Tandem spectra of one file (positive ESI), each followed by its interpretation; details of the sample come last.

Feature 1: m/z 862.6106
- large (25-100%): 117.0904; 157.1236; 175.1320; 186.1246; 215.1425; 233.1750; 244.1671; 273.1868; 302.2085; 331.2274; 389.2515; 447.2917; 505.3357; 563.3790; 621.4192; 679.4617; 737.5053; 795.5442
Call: No formula scored well. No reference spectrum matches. RT = 527 s

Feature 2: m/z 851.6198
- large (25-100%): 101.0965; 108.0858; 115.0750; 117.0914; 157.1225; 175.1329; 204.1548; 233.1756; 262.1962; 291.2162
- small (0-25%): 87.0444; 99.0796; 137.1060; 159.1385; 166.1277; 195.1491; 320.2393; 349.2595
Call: Small ions: 159.1385 C9H19O2+, 157.1225 C9H17O2+, 117.0914 C6H13O2+, 101.0965 C6H13O+, 87.0444 C4H7O2+. No formula scored well. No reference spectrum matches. RT = 529 s

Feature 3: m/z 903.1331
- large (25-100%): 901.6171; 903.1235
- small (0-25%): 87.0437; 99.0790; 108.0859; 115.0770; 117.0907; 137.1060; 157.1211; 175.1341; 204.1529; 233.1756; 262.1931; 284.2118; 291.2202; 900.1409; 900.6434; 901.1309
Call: Small ions: 87.0437 C4H7O2+. No formula scored well. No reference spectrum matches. RT = 536 s

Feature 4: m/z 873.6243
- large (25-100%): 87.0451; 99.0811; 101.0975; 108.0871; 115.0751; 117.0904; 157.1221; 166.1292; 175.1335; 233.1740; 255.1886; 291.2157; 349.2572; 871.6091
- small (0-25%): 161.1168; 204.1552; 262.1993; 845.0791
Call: Small ions: 99.0811 C6H11O+. No formula scored well. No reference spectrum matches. RT = 524 s

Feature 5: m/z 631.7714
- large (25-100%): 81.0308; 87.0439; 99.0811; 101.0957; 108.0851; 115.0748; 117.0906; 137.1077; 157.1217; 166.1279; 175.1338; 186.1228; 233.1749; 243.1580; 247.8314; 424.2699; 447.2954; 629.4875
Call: Small ions: 137.1077 C8H13N2+, 99.0811 C6H11O+, 87.0439 C4H7O2+. No formula scored well. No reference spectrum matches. RT = 532 s

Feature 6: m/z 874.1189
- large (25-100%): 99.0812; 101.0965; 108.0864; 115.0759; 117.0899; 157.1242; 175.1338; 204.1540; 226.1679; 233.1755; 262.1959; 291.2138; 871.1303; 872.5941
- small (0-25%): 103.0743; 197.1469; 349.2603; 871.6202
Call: Small ions: 115.0759 C6H11O2+, 101.0965 C6H13O+, 99.0812 C6H11O+. No formula scored well. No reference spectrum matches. RT = 525 s

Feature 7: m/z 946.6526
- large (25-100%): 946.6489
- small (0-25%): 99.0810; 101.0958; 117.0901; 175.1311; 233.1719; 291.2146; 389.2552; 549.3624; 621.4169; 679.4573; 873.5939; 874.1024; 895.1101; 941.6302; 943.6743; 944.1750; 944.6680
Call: Small ions: 99.0810 C6H11O+. No formula scored well. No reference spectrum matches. RT = 531 s

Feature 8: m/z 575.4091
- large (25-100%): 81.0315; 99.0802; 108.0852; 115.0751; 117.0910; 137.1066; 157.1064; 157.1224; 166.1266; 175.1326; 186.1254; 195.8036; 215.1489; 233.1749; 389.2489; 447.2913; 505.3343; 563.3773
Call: Small ions: 157.1224 C9H17O2+, 117.0910 C6H13O2+. No formula scored well. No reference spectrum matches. RT = 532 s

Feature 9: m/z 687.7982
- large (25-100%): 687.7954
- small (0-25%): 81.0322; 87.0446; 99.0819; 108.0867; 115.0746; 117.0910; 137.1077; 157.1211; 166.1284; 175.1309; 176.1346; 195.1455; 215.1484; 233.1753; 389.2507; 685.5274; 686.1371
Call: Small ions: 137.1077 C8H13N2+, 117.0910 C6H13O2+, 87.0446 C4H7O2+. No formula scored well. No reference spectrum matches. RT = 537 s

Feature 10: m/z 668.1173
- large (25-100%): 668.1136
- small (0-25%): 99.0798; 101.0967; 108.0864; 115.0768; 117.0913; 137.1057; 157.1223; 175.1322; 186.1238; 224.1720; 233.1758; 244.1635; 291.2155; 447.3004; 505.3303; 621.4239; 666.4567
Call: Small ions: 157.1223 C9H17O2+, 117.0913 C6H13O2+, 101.0967 C6H13O+. No formula scored well. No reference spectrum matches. RT = 528 s

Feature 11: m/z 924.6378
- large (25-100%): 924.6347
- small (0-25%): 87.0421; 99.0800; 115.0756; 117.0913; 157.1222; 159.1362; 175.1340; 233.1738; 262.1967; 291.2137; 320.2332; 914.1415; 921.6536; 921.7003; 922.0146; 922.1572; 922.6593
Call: Small ions: 117.0913 C6H13O2+, 115.0756 C6H11O2+. No formula scored well. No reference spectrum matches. RT = 534 s

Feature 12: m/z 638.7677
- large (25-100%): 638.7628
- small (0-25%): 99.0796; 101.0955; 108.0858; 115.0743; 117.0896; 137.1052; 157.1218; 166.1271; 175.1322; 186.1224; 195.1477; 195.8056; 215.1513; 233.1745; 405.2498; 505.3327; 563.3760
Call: No formula scored well. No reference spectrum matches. RT = 530 s

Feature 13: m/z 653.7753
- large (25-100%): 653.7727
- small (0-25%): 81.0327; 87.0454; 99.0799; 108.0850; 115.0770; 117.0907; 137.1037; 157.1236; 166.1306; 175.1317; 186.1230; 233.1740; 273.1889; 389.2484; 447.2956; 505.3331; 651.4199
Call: No formula scored well. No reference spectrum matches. RT = 529 s

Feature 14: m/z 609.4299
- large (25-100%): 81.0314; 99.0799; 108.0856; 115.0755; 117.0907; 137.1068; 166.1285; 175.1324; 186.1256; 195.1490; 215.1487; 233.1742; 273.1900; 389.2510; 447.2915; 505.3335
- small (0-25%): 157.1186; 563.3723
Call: Small ions: 137.1068 C8H13N2+, 115.0755 C6H11O2+. No formula scored well. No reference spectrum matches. RT = 535 s

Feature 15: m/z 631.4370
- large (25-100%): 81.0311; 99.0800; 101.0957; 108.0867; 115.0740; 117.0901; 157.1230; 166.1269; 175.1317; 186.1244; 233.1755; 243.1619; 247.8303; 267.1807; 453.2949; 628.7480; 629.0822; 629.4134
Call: Small ions: 157.1230 C9H17O2+. No formula scored well. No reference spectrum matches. RT = 532 s

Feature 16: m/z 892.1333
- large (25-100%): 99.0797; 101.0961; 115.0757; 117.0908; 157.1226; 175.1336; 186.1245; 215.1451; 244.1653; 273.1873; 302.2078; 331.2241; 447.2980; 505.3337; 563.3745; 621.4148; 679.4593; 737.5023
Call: Small ions: 157.1226 C9H17O2+, 115.0757 C6H11O2+, 101.0961 C6H13O+. No formula scored well. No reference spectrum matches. RT = 538 s

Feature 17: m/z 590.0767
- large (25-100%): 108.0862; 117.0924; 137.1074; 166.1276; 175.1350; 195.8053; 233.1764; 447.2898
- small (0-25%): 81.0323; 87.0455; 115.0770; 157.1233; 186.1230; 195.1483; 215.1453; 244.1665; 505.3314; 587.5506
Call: Small ions: 137.1074 C8H13N2+. No formula scored well. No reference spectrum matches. RT = 527 s

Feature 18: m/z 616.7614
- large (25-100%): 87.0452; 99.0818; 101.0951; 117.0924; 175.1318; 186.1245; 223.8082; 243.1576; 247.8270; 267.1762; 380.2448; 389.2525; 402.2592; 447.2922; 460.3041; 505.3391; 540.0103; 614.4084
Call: Reads as inorganic or metal-containing ion. A better scan would help confirm this. RT = 535 s

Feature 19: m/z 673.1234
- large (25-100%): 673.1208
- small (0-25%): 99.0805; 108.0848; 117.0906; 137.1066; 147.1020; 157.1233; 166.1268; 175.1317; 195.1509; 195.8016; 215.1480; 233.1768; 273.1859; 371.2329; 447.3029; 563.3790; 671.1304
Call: Small ions: 147.1020 C7H15O3+, 99.0805 C6H11O+. No formula scored well. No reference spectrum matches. RT = 539 s

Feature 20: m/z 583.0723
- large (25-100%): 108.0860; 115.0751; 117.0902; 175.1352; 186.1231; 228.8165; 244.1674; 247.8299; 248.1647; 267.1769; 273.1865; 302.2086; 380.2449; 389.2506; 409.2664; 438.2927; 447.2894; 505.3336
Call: No formula scored well. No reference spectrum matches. RT = 529 s

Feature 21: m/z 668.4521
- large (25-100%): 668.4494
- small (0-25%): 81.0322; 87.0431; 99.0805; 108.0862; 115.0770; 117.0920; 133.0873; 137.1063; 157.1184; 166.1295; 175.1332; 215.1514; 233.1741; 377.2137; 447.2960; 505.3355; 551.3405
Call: Small ions: 99.0805 C6H11O+. No formula scored well. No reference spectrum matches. RT = 527 s

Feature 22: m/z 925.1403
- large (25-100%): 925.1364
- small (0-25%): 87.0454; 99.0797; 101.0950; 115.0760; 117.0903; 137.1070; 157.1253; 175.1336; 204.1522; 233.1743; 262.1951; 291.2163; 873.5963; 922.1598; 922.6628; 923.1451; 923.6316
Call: Small ions: 137.1070 C8H13N2+, 115.0760 C6H11O2+. No formula scored well. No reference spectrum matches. RT = 533 s

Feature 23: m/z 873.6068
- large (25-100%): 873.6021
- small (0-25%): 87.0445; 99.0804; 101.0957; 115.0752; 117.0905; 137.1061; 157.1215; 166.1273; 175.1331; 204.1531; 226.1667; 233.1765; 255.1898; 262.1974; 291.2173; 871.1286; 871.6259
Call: Small ions: 99.0804 C6H11O+, 87.0445 C4H7O2+. No formula scored well. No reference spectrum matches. RT = 526 s

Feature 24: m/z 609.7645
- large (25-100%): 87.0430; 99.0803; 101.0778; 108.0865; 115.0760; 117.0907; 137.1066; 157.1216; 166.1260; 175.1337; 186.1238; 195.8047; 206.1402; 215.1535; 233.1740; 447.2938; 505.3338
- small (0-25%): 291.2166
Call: Small ions: 115.0760 C6H11O2+. No formula scored well. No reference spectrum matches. RT = 534 s

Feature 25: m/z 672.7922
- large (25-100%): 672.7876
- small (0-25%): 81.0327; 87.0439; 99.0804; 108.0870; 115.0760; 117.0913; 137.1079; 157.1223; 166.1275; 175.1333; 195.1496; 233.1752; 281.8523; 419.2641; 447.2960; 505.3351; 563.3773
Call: Small ions: 157.1223 C9H17O2+, 137.1079 C8H13N2+, 117.0913 C6H13O2+, 115.0760 C6H11O2+, 99.0804 C6H11O+, 87.0439 C4H7O2+. No formula scored well. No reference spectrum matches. RT = 537 s
